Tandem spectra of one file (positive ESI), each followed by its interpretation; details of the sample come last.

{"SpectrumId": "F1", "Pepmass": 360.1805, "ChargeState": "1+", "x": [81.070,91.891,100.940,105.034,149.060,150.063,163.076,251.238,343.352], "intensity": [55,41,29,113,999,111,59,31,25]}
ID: Best ion formula, uncertain: C20H26NO5+. Confidence 0.53. RT = 5.1 min.
Peak formulas, by exact mass: 81.070 = C6H9+ | 105.034 = C7H5O+ | 149.060 = C9H9O2+ | 163.076 = C10H11O2+ loss of C10H15NO3

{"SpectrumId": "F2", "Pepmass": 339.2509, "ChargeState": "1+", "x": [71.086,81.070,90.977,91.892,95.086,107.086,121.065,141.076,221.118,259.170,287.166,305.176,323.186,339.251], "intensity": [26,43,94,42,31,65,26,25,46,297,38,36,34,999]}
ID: Best ion formula, uncertain: C18H36NaO4+. A better scan would help confirm this. RT = 4.9 min

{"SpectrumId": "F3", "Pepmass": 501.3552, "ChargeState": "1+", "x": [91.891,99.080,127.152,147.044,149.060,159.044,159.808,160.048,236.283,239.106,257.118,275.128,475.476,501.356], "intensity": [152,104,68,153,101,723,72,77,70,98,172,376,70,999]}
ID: Best ion formula, uncertain: C29H50NaO5+. A better scan would help confirm this. Confidence 0.73. RT = 5.1 min.
Chance of each structure for C29H50O5 [M+Na]+: 2-[2-(2-hexadecoxyethoxy)ethoxy]ethyl benzoate, CCCCCCCCCCCCCCCCOCCOCCOCCOC(=O)c1ccccc1 0.31 | something else 0.69
Peak formulas, by exact mass: 99.080 = C6H11O+ | 147.044 = C9H7O2+ | 149.060 = C9H9O2+ | 159.044 = C10H7O2+ | 501.356 = C29H50NaO5+ precursor

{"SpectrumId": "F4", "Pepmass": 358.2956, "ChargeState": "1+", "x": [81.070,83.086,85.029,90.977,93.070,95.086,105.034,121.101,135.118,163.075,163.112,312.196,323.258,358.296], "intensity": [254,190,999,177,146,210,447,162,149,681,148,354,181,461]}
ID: Best ion formula, uncertain: C20H40NO4+. Confidence 0.79. RT = 4.7 min.
Peak formulas, by exact mass: 81.070 = C6H9+ | 83.086 = C6H11+ | 85.029 = C4H5O2+ | 93.070 = C7H9+ | 95.086 = C7H11+ | 105.034 = C7H5O+ | 121.101 = C9H13+ | 135.118 = C10H15+ | 163.075 = C10H11O2+ loss of C10H29NO2 | 163.112 = C11H15O+ loss of C9H25NO3 | 323.258 = C20H35O3+ loss of H2O + NH3 | 358.296 = C20H40NO4+ precursor

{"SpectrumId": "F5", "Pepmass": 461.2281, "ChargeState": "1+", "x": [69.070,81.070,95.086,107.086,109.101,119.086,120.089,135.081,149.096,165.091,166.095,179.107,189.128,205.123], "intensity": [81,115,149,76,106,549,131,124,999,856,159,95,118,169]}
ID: C20H39NaO8P+; most likely C20H39O8P as [M+Na]+. No structure assigned. Another ion of the same compound would help confirm this. Confidence 0.74. RT = 5.2 min.
Peak formulas, by exact mass: 69.070 = C5H9+ | 81.070 = C6H9+ | 95.086 = C7H11+ | 107.086 = C8H11+ | 109.101 = C8H13+ | 119.086 = C9H11+ | 135.081 = C9H11O+ | 149.096 = C10H13O+ | 165.091 = C10H13O2+ | 179.107 = C11H15O2+ | 189.128 = C13H17O+ | 205.123 = C13H17O2+

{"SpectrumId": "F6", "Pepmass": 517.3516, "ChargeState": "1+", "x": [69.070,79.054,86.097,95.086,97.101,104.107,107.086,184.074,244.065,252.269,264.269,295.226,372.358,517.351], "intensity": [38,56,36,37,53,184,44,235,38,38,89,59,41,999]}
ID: Low-mass fragments fit 107.086 C8H11+, 104.107 C5H14NO+, 97.101 C7H13+, 95.086 C7H11+, 86.097 C5H12N+, 79.054 C6H7+, 69.070 C5H9+. Commonly read as 104.107 (choline), though other structures fit. RT = 4.9 min

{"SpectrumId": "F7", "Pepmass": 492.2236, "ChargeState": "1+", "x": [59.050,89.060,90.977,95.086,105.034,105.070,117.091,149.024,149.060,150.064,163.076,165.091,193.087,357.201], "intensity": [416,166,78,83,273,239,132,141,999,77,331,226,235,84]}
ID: Best ion formula, uncertain: C25H34NO9+. Confidence 0.51. RT = 4.7 min.
Chance of each structure for C25H30O9 [M+NH4]+: O=C(OCCOCCOCCOCCOCCOC(=O)c1ccccc1)C(=O)c1ccccc1 0.19 | something else 0.81
Peak formulas, by exact mass: 59.050 = C3H7O+ | 89.060 = C4H9O2+ | 95.086 = C7H11+ | 105.034 = C7H5O+ | 105.070 = C8H9+ | 117.091 = C6H13O2+ | 149.024 = C8H5O3+ | 149.060 = C9H9O2+ | 163.076 = C10H11O2+ | 165.091 = C10H13O2+ | 193.087 = C11H13O3+

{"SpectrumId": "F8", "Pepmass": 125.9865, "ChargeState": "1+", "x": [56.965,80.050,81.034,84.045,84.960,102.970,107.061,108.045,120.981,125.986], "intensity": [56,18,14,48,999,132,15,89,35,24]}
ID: Reads as calcium adduct ion (CaC3H4NO2+). Confidence 0.65. RT = 4.9 min

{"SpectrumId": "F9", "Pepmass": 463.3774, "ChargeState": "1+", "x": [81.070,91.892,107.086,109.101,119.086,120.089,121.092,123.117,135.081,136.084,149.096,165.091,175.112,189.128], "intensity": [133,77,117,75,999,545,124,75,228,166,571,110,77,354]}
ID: C29H51O4+; most likely C29H50O4 as [M+H]+. No structure assigned. Class: Prenol lipids. A better scan would help confirm this. Confidence 0.74. RT = 4.8 min.
Chance of each structure for C29H50O4 [M+H]+: Cc1c(C)c2c(c(C)c1O)CCC(C)(CCCC(C)CCCC(C)(O)CCCC(C)(C)O)O2 0.17 | CC(=O)C12OC(C)(CCCC(C)CCCC(C)CCCC(C)C)CCC1(O)C(=O)C(C)=C2C 0.12 | Alpha-Tocospiro A, CC(=O)C1(O)C(C)=C(C)C(=O)C12CCC(C)(CCCC(C)CCCC(C)CCCC(C)C)O2 0.05 | Cc1c(C)c2c(c(C)c1O)CCC(C)(CCCC(C)CC(O)CC(C)CCCC(C)(C)O)O2 0.03 | something else 0.63
Peak formulas, by exact mass: 81.070 = C6H9+ | 107.086 = C8H11+ | 109.101 = C8H13+ | 119.086 = C9H11+ | 123.117 = C9H15+ | 135.081 = C9H11O+ | 149.096 = C10H13O+ | 165.091 = C10H13O2+ | 175.112 = C12H15O+ | 189.128 = C13H17O+

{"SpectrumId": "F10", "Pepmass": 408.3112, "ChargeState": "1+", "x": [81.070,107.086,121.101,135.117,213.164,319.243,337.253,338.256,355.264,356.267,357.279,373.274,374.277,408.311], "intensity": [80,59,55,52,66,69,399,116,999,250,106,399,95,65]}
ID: [M+NH4]+ of C24H38O4; a weak lead is 7alpha-hydroxy-3-oxo-5beta-cholan-24-oate, CC(CCC(=O)O)C1CCC2C3C(O)CC4CC(=O)CCC4(C)C3CCC12C or something close to it. Class: Steroids and steroid derivatives. Confidence 0.68. RT = 5.0 min.
Chance of each structure for C24H38O4 [M+NH4]+: 7alpha-hydroxy-3-oxo-5beta-cholan-24-oate, CC(CCC(=O)O)C1CCC2C3C(O)CC4CC(=O)CCC4(C)C3CCC12C 0.41 | 12alpha-hydroxy-3-oxo-5beta-cholan-24-oate, CC(CCC(=O)O)C1CCC2C3CCC4CC(=O)CCC4(C)C3CC(O)C12C 0.24 | 3beta-Hydroxy-11-oxo-5beta-cholan-24-oic Acid, CC(CCC(=O)O)C1CCC2C3CCC4CC(O)CCC4(C)C3C(=O)CC12C 0.06 | CC(CCC(=O)O)C1CCC2C3CC(=O)C4CC(O)CCC4(C)C3CCC12C 0.05 | something else 0.24
Peak formulas, by exact mass: 81.070 = C6H9+ | 107.086 = C8H11+ | 121.101 = C9H13+ | 135.117 = C10H15+ | 213.164 = C16H21+ loss of C8H21NO4 | 319.243 = C24H31+ loss of H11NO4 | 337.253 = C24H33O+ loss of H9NO3 | 355.264 = C24H35O2+ loss of 2 H2O + NH3 | 373.274 = C24H37O3+ loss of H2O + NH3 | 408.311 = C24H42NO4+ precursor

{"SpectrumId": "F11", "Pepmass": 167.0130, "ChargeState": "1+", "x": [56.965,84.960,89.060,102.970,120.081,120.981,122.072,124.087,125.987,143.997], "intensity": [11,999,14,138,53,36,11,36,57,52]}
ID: Reads as inorganic or metal-containing ion. Confidence 0.80. RT = 4.8 min

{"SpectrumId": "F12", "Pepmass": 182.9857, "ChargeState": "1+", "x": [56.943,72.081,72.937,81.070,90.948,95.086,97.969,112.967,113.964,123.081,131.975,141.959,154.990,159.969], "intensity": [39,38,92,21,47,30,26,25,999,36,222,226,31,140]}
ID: Reads as inorganic or metal-containing ion. Confidence 0.80. RT = 4.7 min

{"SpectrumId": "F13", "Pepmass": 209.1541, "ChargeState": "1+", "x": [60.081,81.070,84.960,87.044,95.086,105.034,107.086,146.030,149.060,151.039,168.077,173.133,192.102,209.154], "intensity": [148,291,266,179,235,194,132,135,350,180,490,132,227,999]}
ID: Composition C13H21O2+; not identified further. Another ion of the same compound would help confirm this. RT = 4.7 min

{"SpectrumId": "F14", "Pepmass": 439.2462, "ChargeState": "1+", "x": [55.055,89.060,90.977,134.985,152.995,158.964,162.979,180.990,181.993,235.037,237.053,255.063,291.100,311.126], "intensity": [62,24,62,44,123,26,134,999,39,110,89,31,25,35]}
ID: C20H40O8P+; most likely C20H39O8P as [M+H]+. No structure assigned. Confidence 0.78. RT = 5.2 min.
Chance of each structure for C20H39O8P [M+H]+: CCCCOC(=O)C(CC(=O)OCCCCO)P(=O)(OCCCC)OCCCC (in silico) 0.12 | CCCCOC(=O)C(CC(=O)OCC(O)CC)P(=O)(OCCCC)OCCCC (in silico) 0.03 | something else 0.85
Peak formulas, by exact mass: 55.055 = C4H7+ | 134.985 = C3H4O4P+ | 152.995 = C3H6O5P+ | 162.979 = C4H4O5P+ | 180.990 = C4H6O6P+ | 235.037 = C8H12O6P+ | 237.053 = C8H14O6P+

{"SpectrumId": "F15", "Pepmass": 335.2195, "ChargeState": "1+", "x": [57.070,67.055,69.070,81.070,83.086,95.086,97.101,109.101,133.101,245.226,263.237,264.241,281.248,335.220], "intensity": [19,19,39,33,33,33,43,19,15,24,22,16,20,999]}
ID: C18H32NaO4+; most likely C18H32O4 as [M+Na]+. No structure assigned. Confidence 0.83. RT = 5.0 min.
Peak formulas, by exact mass: 57.070 = C4H9+ | 67.055 = C5H7+ | 69.070 = C5H9+ | 81.070 = C6H9+ | 83.086 = C6H11+ | 95.086 = C7H11+ | 97.101 = C7H13+ | 109.101 = C8H13+ | 133.101 = C10H13+ | 335.220 = C18H32NaO4+ precursor

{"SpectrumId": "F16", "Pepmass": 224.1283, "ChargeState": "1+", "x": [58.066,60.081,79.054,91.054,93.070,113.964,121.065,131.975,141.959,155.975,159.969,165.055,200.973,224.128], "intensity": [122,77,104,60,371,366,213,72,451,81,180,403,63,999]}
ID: Composition C12H18NO3+; not identified further. Confidence 1.00. RT = 5.2 min.
Peak formulas, by exact mass: 58.066 = C3H8N+ loss of C9H10O3 | 60.081 = C3H10N+ loss of C9H8O3 | 79.054 = C6H7+ loss of C6H11NO3 | 91.054 = C7H7+ loss of C5H11NO3 | 93.070 = C7H9+ loss of C5H9NO3 | 121.065 = C8H9O+ loss of C4H9NO2 | 165.055 = C9H9O3+ loss of C3H9N | 224.128 = C12H18NO3+ precursor

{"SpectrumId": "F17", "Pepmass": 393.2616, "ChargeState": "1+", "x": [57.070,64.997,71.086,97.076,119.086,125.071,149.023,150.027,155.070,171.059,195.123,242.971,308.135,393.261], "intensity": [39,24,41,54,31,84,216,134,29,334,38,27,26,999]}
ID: Composition C21H38NaO5+; not identified further. A better scan would help confirm this. RT = 5.0 min

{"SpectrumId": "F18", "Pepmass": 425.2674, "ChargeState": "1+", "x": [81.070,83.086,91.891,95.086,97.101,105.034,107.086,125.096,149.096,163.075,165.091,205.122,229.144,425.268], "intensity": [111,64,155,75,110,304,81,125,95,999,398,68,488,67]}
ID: Formula candidates: C20H42O7P+ (92% of fragment height). Low-mass fragments fit 149.096 C10H13O+, 125.096 C8H13O+, 107.086 C8H11+, 97.101 C7H13+, 95.086 C7H11+, 83.086 C6H11+, 81.070 C6H9+. RT = 5.1 min

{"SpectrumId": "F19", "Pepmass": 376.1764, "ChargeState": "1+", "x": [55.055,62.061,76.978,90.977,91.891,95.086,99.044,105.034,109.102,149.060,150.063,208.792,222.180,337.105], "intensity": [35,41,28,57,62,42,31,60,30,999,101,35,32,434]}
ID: [M+NH4]+ of C20H22O6, probably Triethylene glycol dibenzoate, O=C(OCCOCCOCCOC(=O)c1ccccc1)c1ccccc1. Confidence 0.88. RT = 5.1 min.
Chance of each structure for C20H22O6 [M+NH4]+: Triethylene glycol dibenzoate, O=C(OCCOCCOCCOC(=O)c1ccccc1)c1ccccc1 0.88 | something else 0.12
Peak formulas, by exact mass: 95.086 = C7H11+ | 105.034 = C7H5O+ benzoyl | 149.060 = C9H9O2+

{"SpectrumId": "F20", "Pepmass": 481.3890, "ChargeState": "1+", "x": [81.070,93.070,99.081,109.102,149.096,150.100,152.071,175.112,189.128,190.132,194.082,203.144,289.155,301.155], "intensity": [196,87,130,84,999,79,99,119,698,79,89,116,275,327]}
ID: Best ion formula, uncertain: C29H53O5+. Another ion of the same compound would help confirm this. Confidence 0.74. RT = 4.8 min.
Peak formulas, by exact mass: 81.070 = C6H9+ | 93.070 = C7H9+ | 99.081 = C6H11O+ | 109.102 = C8H13+ | 149.096 = C10H13O+ | 175.112 = C12H15O+ | 189.128 = C13H17O+ | 203.144 = C14H19O+

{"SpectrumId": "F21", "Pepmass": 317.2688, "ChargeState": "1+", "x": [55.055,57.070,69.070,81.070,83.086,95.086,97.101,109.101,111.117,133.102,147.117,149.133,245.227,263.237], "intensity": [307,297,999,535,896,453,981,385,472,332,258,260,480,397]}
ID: Likely 9,10-Dihydroxystearic acid, CCCCCCCCC(O)C(O)CCCCCCCC(=O)O or a close isomer (C18H36O4, [M+H]+). Confidence 0.84. RT = 4.9 min.
Peak formulas, by exact mass: 55.055 = C4H7+ | 57.070 = C4H9+ | 69.070 = C5H9+ | 81.070 = C6H9+ | 83.086 = C6H11+ | 95.086 = C7H11+ | 97.101 = C7H13+ | 109.101 = C8H13+ | 111.117 = C8H15+ | 133.102 = C10H13+ loss of C8H24O4 | 147.117 = C11H15+ loss of C7H22O4 | 149.133 = C11H17+ loss of C7H20O4 | 245.227 = C18H29+ loss of H8O4 | 263.237 = C18H31O+ loss of 3 H2O

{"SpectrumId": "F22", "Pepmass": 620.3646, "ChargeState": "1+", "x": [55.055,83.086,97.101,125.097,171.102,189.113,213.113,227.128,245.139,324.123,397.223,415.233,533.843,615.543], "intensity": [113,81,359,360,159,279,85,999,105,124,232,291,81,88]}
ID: Best ion formula, uncertain: C30H54NO12+. RT = 4.8 min.
Peak formulas, by exact mass: 55.055 = C4H7+ | 83.086 = C6H11+ | 97.101 = C7H13+ | 125.097 = C8H13O+ | 171.102 = C9H15O3+ | 189.113 = C9H17O4+ | 213.113 = C11H17O4+ | 227.128 = C12H19O4+ | 245.139 = C12H21O5+ | 324.123 = C19H18NO4+ | 397.223 = C21H33O7+ | 415.233 = C21H35O8+

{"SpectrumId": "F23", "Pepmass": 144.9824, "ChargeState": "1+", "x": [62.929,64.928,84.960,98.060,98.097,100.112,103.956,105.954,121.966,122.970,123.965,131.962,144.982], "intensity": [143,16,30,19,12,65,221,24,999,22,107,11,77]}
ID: Reads as inorganic or metal-containing ion. Confidence 0.80. RT = 5.1 min

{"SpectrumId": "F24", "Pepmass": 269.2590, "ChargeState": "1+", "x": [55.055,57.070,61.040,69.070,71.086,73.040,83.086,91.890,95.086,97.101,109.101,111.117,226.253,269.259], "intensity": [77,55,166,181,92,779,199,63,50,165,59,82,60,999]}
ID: C16H33N2O+; most likely C16H32N2O as [M+H]+. No structure assigned. Confidence 0.79. RT = 4.8 min.
Peak formulas, by exact mass: 55.055 = C4H7+ | 57.070 = C4H9+ | 69.070 = C5H9+ | 71.086 = C5H11+ loss of C11H22N2O | 73.040 = C2H5N2O+ loss of C14H28 | 83.086 = C6H11+ loss of C10H22N2O | 95.086 = C7H11+ loss of C9H22N2O | 97.101 = C7H13+ loss of C9H20N2O | 109.101 = C8H13+ loss of C8H20N2O | 111.117 = C8H15+ loss of C8H18N2O | 226.253 = C15H32N+ loss of HNCO | 269.259 = C16H33N2O+ precursor

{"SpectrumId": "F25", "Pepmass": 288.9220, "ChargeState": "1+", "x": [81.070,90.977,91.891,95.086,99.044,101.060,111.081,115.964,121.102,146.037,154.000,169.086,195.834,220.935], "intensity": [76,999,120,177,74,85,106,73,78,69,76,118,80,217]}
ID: Reads as inorganic or metal-containing ion. A better scan would help confirm this. Confidence 0.78. RT = 5.1 min

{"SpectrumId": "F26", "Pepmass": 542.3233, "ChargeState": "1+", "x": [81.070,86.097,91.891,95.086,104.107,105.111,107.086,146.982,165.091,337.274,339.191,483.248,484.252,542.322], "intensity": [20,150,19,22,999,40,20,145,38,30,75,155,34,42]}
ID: C26H50NNaO7P+; most likely C26H50NO7P as [M+Na]+. No structure assigned. Class: Glycerophospholipids. Confidence 0.95. RT = 5.2 min.
Peak formulas, by exact mass: 86.097 = C5H12N+ | 104.107 = C5H14NO+ | 146.982 = C2H5NaO4P+ | 483.248 = C23H41NaO7P+ loss of C3H9N | 542.322 = C26H50NNaO7P+ precursor

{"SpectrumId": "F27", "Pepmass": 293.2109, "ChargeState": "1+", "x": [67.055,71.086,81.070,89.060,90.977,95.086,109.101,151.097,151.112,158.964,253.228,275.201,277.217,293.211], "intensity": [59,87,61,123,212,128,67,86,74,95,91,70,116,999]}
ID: Best ion formula, uncertain: C18H29O3+. Confidence 0.59. RT = 5.1 min.
Peak formulas, by exact mass: 67.055 = C5H7+ | 71.086 = C5H11+ | 81.070 = C6H9+ | 95.086 = C7H11+ loss of C11H18O3 | 109.101 = C8H13+ loss of C10H16O3 | 151.112 = C10H15O+ loss of C8H14O2 | 275.201 = C18H27O2+ loss of H2O | 293.211 = C18H29O3+ precursor

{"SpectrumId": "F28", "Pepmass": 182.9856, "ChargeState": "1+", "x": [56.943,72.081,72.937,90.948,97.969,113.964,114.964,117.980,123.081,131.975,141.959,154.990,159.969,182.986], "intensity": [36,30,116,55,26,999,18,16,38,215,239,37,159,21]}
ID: Reads as inorganic or metal-containing ion. Confidence 0.80. RT = 5.2 min

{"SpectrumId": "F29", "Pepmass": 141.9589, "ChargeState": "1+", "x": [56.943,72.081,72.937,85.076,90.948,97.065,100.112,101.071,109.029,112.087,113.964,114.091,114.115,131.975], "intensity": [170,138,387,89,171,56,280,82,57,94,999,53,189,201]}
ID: Reads as iron adduct ion (FeC3H4NO2+). A better scan would help confirm this. Confidence 0.95. RT = 4.9 min

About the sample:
Sample origin: Homo sapiens
Instrument: Q Exactive
Study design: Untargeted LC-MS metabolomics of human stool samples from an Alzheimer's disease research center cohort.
Run details: material: stool
Data set: U19 Stanford ADRC Samples
